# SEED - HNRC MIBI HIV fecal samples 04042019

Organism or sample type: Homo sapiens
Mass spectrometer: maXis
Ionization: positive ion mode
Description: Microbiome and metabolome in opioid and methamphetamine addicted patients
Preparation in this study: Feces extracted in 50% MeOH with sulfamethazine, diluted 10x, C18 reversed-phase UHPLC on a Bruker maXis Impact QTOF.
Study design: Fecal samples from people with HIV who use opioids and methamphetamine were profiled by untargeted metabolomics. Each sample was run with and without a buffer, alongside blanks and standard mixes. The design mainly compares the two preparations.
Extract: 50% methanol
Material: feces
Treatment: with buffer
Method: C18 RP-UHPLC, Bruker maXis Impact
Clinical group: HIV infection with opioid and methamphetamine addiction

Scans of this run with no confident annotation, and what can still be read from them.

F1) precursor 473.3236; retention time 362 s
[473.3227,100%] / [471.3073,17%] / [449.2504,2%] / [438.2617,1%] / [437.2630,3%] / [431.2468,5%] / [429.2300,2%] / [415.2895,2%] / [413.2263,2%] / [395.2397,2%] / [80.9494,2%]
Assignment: Best ion formula, uncertain: C27H46NaO5+. This scan alone may not settle the call.

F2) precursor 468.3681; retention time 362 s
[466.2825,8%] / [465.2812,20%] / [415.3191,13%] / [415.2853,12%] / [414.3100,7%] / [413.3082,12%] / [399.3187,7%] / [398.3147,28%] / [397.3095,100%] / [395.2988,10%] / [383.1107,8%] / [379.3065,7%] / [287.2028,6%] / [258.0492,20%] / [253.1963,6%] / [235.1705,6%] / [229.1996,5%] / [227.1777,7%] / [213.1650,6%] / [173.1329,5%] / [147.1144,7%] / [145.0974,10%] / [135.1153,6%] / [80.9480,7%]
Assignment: [M+NH4]+ of C27H46O5, probably trihydroxycholestanoic acid, CC(CCCC(C)C1CCC2C3C(O)CC4CC(O)CCC4(C)C3CC(O)C12C)C(=O)O. Class: Steroids and steroid derivatives. This scan alone may not settle the call. Confidence 0.72.
Ranked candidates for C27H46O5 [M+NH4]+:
0.72 trihydroxycholestanoic acid, CC(CCCC(C)C1CCC2C3C(O)CC4CC(O)CCC4(C)C3CC(O)C12C)C(=O)O
0.03 CC(CCCC(C)C1CC(O)C2C3C(O)CC4CC(O)CCC4(C)C3CCC12C)C(=O)O
0.25 none of these
Peaks:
415.3191: C27H43O3+ (loss of 2 H2O + NH3)
397.3095: C27H41O2+ (loss of H9NO3)
173.1329: C13H17+

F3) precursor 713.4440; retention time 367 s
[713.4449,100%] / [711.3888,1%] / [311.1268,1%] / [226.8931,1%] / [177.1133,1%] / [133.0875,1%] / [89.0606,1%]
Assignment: The ion is C36H66NaO12+. Another ion of the same compound would help confirm this.

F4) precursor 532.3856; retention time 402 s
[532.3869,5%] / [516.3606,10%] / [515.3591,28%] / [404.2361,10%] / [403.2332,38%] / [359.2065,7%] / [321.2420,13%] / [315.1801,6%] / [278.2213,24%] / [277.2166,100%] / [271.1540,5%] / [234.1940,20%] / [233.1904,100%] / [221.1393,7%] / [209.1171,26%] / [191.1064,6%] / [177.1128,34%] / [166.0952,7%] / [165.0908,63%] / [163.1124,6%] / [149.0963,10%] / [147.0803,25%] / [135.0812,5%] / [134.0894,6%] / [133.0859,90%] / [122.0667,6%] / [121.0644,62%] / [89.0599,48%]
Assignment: [M+NH4]+ of C28H50O8, probably CC(C)(C)CC(C)(C)c1ccc(OCCOCCOCCOCCOCCOCCOCCO)cc1. Class: Benzene and substituted derivatives. Confidence 0.76.
Ranked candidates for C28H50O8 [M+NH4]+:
0.76 CC(C)(C)CC(C)(C)c1ccc(OCCOCCOCCOCCOCCOCCOCCO)cc1
0.24 none of these
Peaks:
532.3869: C28H54NO8+ precursor
515.3591: C28H51O8+ (loss of NH3)
403.2332: C20H35O8+ (piece *c1ccc(OCCOCCOCCOCCOCCOCCOCCO)cc1)
359.2065: C18H31O7+ (loss of C10H23NO)
315.1801: C16H27O6+
277.2166: C18H29O2+ (piece *CCOCCOc1ccc(C(C)(C)CC(C)(C)C)cc1)
271.1540: C14H23O5+
233.1904: C16H25O+ (piece *CCOc1ccc(C(C)(C)CC(C)(C)C)cc1)
209.1171: C12H17O3+
191.1064: C12H15O2+
165.0908: C10H13O2+
163.1124: C11H15O+
149.0963: C10H13O+
147.0803: C10H11O+
135.0812: C9H11O+
121.0644: C8H9O+

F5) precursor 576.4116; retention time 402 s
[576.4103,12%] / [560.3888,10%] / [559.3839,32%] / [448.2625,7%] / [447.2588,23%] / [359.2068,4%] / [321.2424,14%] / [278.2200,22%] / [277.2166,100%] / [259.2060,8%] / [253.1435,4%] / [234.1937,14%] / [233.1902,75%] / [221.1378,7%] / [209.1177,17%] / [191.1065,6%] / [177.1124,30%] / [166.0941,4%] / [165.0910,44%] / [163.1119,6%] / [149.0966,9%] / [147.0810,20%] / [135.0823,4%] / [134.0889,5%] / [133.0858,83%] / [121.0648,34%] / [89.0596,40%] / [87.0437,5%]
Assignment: Tentatively Anapoe-X-114, CC(C)(C)CC(C)(C)c1ccc(OCCOCCOCCOCCOCCOCCOCCOCCO)cc1 (C30H54O9, [M+NH4]+). Class: Benzene and substituted derivatives. Confidence 0.59.
Ranked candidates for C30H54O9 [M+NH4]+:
0.59 Anapoe-X-114, CC(C)(C)CC(C)(C)c1ccc(OCCOCCOCCOCCOCCOCCOCCOCCO)cc1
0.41 none of these
Peaks:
576.4103: C30H58NO9+ precursor
559.3839: C30H55O9+ (loss of NH3)
447.2588: C22H39O9+ (loss of C8H19N)
277.2166: C18H29O2+
259.2060: C18H27O+
253.1435: C14H21O4+
233.1902: C16H25O+
221.1378: C10H21O5+
209.1177: C12H17O3+
191.1065: C12H15O2+
177.1124: C8H17O4+
165.0910: C10H13O2+
163.1119: C11H15O+
149.0966: C10H13O+
147.0810: C10H11O+
133.0858: C6H13O3+
121.0648: C8H9O+
89.0596: C4H9O2+
87.0437: C4H7O2+

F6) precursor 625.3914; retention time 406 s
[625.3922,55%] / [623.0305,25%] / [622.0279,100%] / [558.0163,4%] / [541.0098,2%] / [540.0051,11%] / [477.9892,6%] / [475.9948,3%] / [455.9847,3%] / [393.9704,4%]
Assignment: The ion is C32H58NaO10+. Another ion of the same compound would help confirm this. Much of the strong signal is not assigned to this ion.

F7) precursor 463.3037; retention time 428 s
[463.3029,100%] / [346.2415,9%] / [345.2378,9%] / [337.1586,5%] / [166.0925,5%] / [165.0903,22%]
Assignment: Best ion formula, uncertain: C25H44NaO6+. This scan alone may not settle the call. Confidence 0.70.
Peaks:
463.3029: C25H44NaO6+ precursor
345.2378: C20H34NaO3+ (loss of C5H10O3)
165.0903: C10H13O2+

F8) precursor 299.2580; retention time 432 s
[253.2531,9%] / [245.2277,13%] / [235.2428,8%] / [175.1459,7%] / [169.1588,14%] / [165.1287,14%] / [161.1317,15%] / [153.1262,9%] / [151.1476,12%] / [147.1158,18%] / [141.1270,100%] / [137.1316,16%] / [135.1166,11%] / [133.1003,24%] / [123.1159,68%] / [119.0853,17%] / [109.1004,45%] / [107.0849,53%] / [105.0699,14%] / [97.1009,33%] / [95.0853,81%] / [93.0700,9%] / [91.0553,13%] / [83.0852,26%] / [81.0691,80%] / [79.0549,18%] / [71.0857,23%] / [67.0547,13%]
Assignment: Tentatively 10-Oxooctadecanoic acid, CCCCCCCCC(=O)CCCCCCCCC(=O)O (C18H34O3, [M+H]+). Class: Fatty Acyls. Confidence 0.65.
Ranked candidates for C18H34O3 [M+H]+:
0.65 10-Oxooctadecanoic acid, CCCCCCCCC(=O)CCCCCCCCC(=O)O
0.35 none of these
Peaks:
253.2531: C17H33O+ (loss of CH2O2)
169.1588: C11H21O+ (loss of C7H14O2)
161.1317: C12H17+ (loss of C6H18O3)
153.1262: C10H17O+ (loss of C8H18O2)
151.1476: C11H19+ (loss of C7H16O3)
147.1158: C11H15+ (loss of C7H20O3)
141.1270: C9H17O+ (loss of C9H18O2)
137.1316: C10H17+ (loss of C8H18O3)
135.1166: C10H15+ (loss of C8H20O3)
133.1003: C10H13+ (loss of C8H22O3)
123.1159: C9H15+ (loss of C9H20O3)
119.0853: C9H11+ (loss of C9H24O3)
109.1004: C8H13+ (loss of C10H22O3)
107.0849: C8H11+ (loss of C10H24O3)
105.0699: C8H9+ (loss of C10H26O3)
97.1009: C7H13+
95.0853: C7H11+
93.0700: C7H9+
83.0852: C6H11+
81.0691: C6H9+
79.0549: C6H7+
71.0857: C5H11+
67.0547: C5H7+

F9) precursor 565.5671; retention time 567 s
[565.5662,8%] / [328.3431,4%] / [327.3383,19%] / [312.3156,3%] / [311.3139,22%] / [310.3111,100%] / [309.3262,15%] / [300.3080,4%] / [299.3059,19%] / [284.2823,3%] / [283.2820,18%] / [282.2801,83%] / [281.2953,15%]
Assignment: Likely N-[2-(hexadecanoylamino)ethyl]octadecanamide, CCCCCCCCCCCCCCCCCC(=O)NCCNC(=O)CCCCCCCCCCCCCCC or a close isomer (C36H72N2O2, [M+H]+). Class: Fatty Acyls. Confidence 0.73.
Ranked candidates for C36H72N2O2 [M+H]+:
0.73 N-[2-(hexadecanoylamino)ethyl]octadecanamide, CCCCCCCCCCCCCCCCCC(=O)NCCNC(=O)CCCCCCCCCCCCCCC
0.27 none of these
Peaks:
565.5662: C36H73N2O2+ precursor
310.3111: C20H40NO+
309.3262: C20H41N2+
299.3059: C18H39N2O+
282.2801: C18H36NO+
281.2953: C18H37N2+

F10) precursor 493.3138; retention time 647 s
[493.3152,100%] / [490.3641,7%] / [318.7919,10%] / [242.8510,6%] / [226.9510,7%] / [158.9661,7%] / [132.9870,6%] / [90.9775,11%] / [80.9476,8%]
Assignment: Best ion formula, uncertain: C26H46NaO7+. Another ion of the same compound would help confirm this.

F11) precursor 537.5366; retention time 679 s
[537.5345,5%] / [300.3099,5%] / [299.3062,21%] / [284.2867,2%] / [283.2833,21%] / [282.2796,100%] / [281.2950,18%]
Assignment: Tentatively N-[2-(hexadecanoylamino)ethyl]hexadecanamide, CCCCCCCCCCCCCCCC(=O)NCCNC(=O)CCCCCCCCCCCCCCC or a related isomer (C34H68N2O2, [M+H]+). Class: Fatty Acyls. Confidence 0.68.
Ranked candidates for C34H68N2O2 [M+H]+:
0.68 N-[2-(hexadecanoylamino)ethyl]hexadecanamide, CCCCCCCCCCCCCCCC(=O)NCCNC(=O)CCCCCCCCCCCCCCC
0.32 none of these
Peaks:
537.5345: C34H69N2O2+ precursor
299.3062: C18H39N2O+
282.2796: C18H36NO+
281.2950: C18H37N2+

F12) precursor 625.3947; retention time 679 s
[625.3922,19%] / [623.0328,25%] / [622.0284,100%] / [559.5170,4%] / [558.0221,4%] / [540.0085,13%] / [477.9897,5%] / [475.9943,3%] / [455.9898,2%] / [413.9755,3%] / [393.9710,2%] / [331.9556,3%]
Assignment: Best ion formula, uncertain: C32H58NaO10+. Another ion of the same compound would help confirm this. Much of the strong signal is not assigned to this ion.

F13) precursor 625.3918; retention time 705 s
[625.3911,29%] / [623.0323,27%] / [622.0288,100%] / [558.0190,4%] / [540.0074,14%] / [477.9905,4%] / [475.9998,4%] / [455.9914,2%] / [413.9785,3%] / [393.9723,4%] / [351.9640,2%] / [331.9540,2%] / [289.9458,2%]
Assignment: The ion is C32H58NaO10+. Another ion of the same compound would help confirm this. Much of the strong signal is not assigned to this ion.

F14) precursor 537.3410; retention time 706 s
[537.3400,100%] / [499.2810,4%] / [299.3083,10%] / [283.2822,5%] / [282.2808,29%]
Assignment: Best ion formula, uncertain: C30H49O8+. This scan alone may not settle the call.

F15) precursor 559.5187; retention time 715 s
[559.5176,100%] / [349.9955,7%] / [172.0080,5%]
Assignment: The ion is C34H68N2NaO2+. Another ion of the same compound would help confirm this.

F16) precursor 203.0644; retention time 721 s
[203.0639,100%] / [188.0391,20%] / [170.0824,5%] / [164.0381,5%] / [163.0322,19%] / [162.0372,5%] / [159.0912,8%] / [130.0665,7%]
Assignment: C11H11N2S+; most likely C11H10N2S as [M+H]+. No structure assigned. Class: Benzimidazoles. Confidence 0.81.
Ranked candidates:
0.27 1,6-dimethyl-[1,3]thiazolo[3,2-a]benzimidazole, Cc1ccc2c(c1)nc1scc(C)n12 as [M+H]+
0.15 1,4-dimethyl-[1,3]thiazolo[3,2-a]benzimidazol-4-ium, Cc1csc2n1c1ccccc1[n+]2C as [M]+
0.10 Cc1ccc2nc3scc(C)n3c2c1 as [M+H]+ (in silico)
0.48 none of these
Peaks:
203.0639: C11H11N2S+ precursor
188.0391: C10H8N2S+•
163.0322: C8H7N2S+ (loss of C3H4)
162.0372: C9H8NS+ (loss of C2H3N)
159.0912: C10H11N2+ (loss of CS)

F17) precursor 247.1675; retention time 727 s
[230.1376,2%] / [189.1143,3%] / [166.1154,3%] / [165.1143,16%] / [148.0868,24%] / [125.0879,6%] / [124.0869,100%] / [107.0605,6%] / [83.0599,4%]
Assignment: Best ion formula, uncertain: C12H19N6+. Confidence 0.74.
Peaks:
148.0868: C8H10N3+ (loss of C4H9N3)
124.0869: C6H10N3+ (loss of C6H9N3)
107.0605: C6H7N2+ (loss of C6H12N4)

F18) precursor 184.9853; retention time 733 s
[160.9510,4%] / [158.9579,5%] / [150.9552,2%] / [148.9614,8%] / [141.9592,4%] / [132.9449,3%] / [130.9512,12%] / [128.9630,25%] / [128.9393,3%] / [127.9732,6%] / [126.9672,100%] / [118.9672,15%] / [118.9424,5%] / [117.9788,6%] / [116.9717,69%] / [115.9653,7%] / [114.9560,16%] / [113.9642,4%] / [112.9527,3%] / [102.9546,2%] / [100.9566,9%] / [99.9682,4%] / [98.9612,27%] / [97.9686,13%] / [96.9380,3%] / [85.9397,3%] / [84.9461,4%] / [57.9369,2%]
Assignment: Reads as inorganic or metal-containing ion. Confidence 0.80.

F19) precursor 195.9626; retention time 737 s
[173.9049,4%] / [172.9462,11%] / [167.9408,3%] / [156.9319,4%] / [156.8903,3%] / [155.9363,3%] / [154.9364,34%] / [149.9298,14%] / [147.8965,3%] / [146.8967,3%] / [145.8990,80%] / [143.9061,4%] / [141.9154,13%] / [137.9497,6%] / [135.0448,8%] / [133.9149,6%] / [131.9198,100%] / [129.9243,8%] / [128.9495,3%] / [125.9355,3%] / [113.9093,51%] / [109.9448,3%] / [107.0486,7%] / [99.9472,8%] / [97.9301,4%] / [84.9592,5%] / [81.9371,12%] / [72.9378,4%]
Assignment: Reads as inorganic or metal-containing ion. Confidence 0.80.

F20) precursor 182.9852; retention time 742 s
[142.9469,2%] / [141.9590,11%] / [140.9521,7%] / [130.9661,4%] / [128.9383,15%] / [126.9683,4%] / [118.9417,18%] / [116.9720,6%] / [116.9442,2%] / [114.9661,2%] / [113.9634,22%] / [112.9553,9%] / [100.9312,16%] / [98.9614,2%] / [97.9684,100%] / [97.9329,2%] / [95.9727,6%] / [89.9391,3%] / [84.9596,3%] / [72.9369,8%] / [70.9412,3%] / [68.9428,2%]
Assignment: Reads as inorganic or metal-containing ion. Confidence 0.80.
